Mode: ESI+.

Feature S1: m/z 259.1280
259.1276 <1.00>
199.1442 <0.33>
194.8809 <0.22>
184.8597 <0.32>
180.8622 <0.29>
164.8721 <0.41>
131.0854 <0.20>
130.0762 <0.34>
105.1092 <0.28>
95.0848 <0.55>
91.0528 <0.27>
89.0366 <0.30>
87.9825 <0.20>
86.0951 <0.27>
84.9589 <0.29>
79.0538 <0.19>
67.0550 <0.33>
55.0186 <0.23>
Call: Small ions: 131.0854 C10H11+, 86.0951 C5H12N+, 79.0538 C6H7+, 67.0550 C5H7+, 55.0186 C3H3O+. Formula: undetermined. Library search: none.

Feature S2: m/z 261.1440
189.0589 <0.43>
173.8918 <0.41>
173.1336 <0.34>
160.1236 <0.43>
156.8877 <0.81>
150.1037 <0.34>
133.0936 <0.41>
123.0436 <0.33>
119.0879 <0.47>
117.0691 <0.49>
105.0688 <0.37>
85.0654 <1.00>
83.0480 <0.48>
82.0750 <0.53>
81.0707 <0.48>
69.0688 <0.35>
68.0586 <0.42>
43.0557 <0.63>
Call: Small ions: 173.1336 C13H17+, 85.0654 C5H9O+, 81.0707 C6H9+, 69.0688 C5H9+. Formula: undetermined. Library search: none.

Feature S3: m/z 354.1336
323.0958 <0.20>
313.1088 <0.15> [C18H17O5+]
295.0982 <1.00> [C18H15O4+]
293.0794 <0.06> [C18H13O4+]
277.0864 <0.11> [C18H13O3+]
267.0940 <0.11>
264.0921 <0.07>
253.0469 <0.06>
250.0616 <0.12> [C16H10O3+•]
239.0716 <0.25> [C15H11O3+]
229.0647 <0.11> [C17H9O+]
227.1134 <0.06>
199.1437 <0.07>
194.0036 <0.09>
179.0102 <0.07>
175.9910 <0.08>
174.0114 <0.07>
72.0811 <0.23> [C4H10N+]
Call: Ion formula probably C20H20NO5+.

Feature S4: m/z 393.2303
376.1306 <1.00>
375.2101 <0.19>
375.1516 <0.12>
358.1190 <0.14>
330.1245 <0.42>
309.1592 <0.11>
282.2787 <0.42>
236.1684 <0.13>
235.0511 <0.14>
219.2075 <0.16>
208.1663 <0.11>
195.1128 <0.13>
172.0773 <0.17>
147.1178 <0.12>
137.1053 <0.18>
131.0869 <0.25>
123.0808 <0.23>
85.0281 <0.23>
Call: Small ions: 147.1178 C11H15+, 123.0808 C8H11O+, 85.0281 C4H5O2+. Formula: undetermined. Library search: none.

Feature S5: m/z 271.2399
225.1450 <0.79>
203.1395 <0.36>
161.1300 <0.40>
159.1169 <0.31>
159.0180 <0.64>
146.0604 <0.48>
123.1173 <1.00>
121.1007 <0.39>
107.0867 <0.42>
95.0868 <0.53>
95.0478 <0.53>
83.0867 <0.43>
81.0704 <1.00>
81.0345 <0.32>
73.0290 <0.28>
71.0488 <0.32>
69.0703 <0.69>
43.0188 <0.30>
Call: Small ions: 123.1173 C9H15+, 121.1007 C9H13+, 81.0704 C6H9+, 73.0290 C3H5O2+, 69.0703 C5H9+, 43.0188 C2H3O+. Formula: undetermined. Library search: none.

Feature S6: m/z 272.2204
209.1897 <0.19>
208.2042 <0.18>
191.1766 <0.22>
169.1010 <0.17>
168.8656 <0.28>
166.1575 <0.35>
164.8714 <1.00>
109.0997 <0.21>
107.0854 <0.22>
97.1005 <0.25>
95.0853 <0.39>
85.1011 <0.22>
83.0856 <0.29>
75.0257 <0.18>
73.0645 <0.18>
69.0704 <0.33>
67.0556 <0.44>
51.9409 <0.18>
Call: Mass differences fit CH2O2 + H2O to 208.2042. Small ions: 97.1005 C7H13+, 95.0853 C7H11+, 85.1011 C6H13+, 83.0856 C6H11+, 69.0704 C5H9+. Formula: undetermined. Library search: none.

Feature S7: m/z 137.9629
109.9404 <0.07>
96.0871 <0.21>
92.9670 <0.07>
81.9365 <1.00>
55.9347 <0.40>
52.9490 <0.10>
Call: Likely inorganic or metal-containing ion.

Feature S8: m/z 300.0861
244.1374 <0.05>
240.1129 <0.07>
238.1179 <0.09>
227.1710 <0.04>
214.0565 <0.05>
213.0553 <1.00> [C13H9O3+]
211.0404 <0.21>
187.0392 <0.05> [C11H7O3+]
173.0251 <0.07>
171.0062 <0.13>
164.8714 <0.08>
161.1302 <0.07>
144.0809 <0.05> [C10H10N+]
117.0683 <0.08>
107.0728 <0.05>
94.9773 <0.05>
Call: Ion formula probably C16H14NO5+.

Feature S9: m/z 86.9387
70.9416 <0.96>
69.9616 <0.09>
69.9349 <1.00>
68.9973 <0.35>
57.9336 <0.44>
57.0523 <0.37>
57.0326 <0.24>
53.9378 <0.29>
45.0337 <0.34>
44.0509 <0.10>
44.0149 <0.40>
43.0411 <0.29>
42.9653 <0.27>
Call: Formula: undetermined. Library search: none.

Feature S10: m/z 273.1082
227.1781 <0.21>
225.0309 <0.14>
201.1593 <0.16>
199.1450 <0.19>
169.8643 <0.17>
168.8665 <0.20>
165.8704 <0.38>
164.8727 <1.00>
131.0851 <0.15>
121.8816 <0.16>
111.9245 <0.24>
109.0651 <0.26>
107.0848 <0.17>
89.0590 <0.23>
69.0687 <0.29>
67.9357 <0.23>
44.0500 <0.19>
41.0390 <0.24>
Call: Small ions: 131.0851 C10H11+, 89.0590 C4H9O2+, 69.0687 C5H9+, 44.0500 C2H6N+, 41.0390 C3H5+. Formula: undetermined. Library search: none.

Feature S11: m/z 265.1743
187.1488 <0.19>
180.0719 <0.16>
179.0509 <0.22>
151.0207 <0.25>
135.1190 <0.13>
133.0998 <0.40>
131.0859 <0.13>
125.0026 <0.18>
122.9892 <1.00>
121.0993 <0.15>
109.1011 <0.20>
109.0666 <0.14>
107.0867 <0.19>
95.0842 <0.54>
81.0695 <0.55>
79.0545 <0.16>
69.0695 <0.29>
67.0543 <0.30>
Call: Small ions: 131.0859 C10H11+, 109.1011 C8H13+, 81.0695 C6H9+, 79.0545 C6H7+, 69.0695 C5H9+, 67.0543 C5H7+. Formula: undetermined. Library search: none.

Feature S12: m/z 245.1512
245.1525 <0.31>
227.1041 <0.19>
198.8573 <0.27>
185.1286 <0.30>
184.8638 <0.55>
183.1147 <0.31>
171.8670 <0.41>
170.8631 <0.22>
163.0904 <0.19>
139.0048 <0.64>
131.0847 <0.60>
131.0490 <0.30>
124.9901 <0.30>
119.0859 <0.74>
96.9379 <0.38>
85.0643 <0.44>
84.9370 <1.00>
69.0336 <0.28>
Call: Mass differences fit C2H4O2 to 185.1286. Small ions: 119.0859 C9H11+. Formula: undetermined. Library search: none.

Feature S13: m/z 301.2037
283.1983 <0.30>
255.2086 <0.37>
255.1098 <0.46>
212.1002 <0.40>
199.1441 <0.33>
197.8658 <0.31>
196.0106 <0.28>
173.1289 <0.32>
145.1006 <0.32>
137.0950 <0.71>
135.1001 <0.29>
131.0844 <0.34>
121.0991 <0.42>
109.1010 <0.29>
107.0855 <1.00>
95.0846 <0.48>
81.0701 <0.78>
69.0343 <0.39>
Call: Small ions: 109.1010 C8H13+, 107.0855 C8H11+, 81.0701 C6H9+, 69.0343 C4H5O+. Formula: undetermined. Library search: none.

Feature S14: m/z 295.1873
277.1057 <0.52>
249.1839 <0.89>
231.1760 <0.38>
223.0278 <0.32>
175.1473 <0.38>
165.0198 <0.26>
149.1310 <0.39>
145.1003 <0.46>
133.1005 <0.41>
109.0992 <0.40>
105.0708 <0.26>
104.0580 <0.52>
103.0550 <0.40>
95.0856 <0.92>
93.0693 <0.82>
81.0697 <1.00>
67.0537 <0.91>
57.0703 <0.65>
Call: Small ions: 95.0856 C7H11+, 93.0693 C7H9+, 81.0697 C6H9+, 67.0537 C5H7+, 57.0703 C4H9+. Ranked ion formulas (unconfirmed): C12H27N2O6+ 0.11. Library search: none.

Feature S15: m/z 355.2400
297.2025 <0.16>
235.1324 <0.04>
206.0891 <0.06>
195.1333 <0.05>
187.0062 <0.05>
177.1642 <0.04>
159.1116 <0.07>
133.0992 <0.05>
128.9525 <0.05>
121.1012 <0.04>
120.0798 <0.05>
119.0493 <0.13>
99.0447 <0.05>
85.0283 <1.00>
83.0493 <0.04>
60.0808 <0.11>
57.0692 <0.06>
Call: Small ions: 85.0283 C4H5O2+, 60.0808 C3H10N+, 57.0692 C4H9+. Formula: undetermined. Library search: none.

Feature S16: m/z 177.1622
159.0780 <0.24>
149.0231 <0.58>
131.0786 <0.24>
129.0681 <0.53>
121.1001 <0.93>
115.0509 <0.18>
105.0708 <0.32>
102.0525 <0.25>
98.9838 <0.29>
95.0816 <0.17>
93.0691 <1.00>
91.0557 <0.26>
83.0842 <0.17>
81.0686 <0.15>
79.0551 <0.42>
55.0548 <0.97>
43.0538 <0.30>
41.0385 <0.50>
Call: Mass differences fit C4H8 to 121.1001. Small ions: 83.0842 C6H11+, 55.0548 C4H7+, 43.0538 C3H7+, 41.0385 C3H5+. Formula: undetermined. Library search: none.

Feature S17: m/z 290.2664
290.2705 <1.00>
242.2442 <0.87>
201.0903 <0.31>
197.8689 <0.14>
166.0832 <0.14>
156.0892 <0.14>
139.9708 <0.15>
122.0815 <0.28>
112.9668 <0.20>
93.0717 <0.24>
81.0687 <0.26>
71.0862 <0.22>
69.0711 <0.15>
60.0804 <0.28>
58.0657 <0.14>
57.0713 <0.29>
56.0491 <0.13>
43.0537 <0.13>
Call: Small ions: 71.0862 C5H11+, 60.0804 C3H10N+, 58.0657 C3H8N+, 56.0491 C3H6N+, 43.0537 C3H7+. Formula: undetermined. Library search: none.

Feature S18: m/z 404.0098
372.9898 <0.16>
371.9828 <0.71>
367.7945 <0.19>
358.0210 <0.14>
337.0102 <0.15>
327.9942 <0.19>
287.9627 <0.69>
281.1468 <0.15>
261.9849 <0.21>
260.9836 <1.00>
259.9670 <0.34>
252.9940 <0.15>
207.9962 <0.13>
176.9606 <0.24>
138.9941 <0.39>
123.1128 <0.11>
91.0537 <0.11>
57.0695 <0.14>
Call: Mass differences fit CH4O to 371.9828. Small ions: 91.0537 C7H7+, 57.0695 C4H9+. Formula: undetermined. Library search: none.

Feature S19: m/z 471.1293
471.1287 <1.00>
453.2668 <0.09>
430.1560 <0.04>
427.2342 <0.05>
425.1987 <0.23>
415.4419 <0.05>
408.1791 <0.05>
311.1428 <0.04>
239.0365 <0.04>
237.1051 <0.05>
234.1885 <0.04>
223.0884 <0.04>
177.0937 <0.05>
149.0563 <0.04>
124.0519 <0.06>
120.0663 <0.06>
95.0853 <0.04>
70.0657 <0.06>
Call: Small ions: 95.0853 C7H11+, 70.0657 C4H8N+. Formula: undetermined. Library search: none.

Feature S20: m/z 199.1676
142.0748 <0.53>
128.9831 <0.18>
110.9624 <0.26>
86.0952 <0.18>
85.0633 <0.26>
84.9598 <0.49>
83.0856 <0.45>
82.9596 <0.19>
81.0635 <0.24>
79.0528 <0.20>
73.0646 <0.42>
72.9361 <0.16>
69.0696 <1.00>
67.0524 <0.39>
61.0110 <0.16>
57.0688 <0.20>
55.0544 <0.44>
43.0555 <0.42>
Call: Small ions: 83.0856 C6H11+, 69.0696 C5H9+, 57.0688 C4H9+, 55.0544 C4H7+. Formula: undetermined. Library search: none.

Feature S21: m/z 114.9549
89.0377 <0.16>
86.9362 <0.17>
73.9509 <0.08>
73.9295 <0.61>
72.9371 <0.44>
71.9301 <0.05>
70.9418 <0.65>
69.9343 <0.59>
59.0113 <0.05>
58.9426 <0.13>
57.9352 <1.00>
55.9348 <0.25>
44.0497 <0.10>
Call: Likely inorganic or metal-containing ion.

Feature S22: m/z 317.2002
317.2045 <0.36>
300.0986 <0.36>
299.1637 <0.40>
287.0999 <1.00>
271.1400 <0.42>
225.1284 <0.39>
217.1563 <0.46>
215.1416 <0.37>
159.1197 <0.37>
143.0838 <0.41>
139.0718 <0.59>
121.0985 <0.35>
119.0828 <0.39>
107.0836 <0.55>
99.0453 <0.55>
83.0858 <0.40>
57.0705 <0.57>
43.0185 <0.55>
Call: Small ions: 83.0858 C6H11+, 57.0705 C4H9+, 43.0185 C2H3O+. Formula: undetermined. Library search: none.

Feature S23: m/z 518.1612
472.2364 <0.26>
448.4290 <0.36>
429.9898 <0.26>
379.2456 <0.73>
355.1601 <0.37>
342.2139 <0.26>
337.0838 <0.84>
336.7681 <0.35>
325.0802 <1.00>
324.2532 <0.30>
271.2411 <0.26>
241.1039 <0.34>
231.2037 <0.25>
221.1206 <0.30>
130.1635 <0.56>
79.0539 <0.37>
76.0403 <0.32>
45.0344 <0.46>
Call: Small ions: 79.0539 C6H7+, 76.0403 C2H6NO2+, 45.0344 C2H5O+. Formula: undetermined. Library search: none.

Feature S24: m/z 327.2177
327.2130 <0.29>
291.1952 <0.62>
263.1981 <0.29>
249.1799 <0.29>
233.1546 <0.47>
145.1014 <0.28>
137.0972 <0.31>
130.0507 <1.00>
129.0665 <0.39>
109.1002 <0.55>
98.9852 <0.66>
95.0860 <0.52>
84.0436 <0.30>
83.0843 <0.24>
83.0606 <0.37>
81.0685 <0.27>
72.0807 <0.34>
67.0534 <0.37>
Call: Mass differences fit 2 H2O to 291.1952. Small ions: 95.0860 C7H11+, 83.0843 C6H11+, 83.0606 C4H7N2+, 72.0807 C4H10N+. Formula: undetermined. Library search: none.

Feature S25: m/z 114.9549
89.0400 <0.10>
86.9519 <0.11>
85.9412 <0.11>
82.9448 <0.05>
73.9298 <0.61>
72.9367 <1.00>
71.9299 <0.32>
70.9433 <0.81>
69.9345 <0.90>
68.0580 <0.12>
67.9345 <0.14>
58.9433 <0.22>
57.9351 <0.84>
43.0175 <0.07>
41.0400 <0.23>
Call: Likely inorganic or metal-containing ion.

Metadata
Organism or sample type: Homo sapiens
Instrument: 6545 Q-TOF LC/MS
Project: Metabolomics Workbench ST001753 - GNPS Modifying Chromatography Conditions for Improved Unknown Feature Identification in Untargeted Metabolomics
Tags: GNPS
